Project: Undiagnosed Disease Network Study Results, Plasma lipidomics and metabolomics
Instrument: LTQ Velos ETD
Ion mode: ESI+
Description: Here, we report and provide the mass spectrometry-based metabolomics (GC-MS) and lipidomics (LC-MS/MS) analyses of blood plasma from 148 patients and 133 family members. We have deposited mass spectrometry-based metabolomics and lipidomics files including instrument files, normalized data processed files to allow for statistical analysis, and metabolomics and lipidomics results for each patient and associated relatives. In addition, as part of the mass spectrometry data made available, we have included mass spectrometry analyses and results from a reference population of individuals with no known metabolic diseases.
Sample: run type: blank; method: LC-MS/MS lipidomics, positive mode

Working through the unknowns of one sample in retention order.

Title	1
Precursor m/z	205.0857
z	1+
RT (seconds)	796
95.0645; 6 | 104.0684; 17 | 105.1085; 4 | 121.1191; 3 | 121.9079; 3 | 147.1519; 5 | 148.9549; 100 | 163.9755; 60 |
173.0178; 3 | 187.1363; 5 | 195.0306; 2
Tentative composition C12H13O3+. This scan alone may not settle the call. Much of the strong signal is not assigned to this ion.

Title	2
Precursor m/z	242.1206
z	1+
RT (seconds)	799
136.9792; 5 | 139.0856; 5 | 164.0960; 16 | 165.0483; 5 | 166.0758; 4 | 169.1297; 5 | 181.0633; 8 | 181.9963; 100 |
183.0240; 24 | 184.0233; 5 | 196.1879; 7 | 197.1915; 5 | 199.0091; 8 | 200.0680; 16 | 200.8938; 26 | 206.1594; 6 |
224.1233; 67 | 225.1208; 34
Tentative composition C12H20NO2S+. This scan alone may not settle the call. Much of the strong signal is not assigned to this ion.

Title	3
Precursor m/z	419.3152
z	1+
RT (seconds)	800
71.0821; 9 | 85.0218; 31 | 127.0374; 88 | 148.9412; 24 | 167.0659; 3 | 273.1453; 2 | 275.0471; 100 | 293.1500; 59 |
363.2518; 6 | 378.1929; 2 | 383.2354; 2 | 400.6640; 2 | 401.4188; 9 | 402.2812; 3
Tentative composition C26H43O4+. Much of the strong signal is not assigned to this ion.
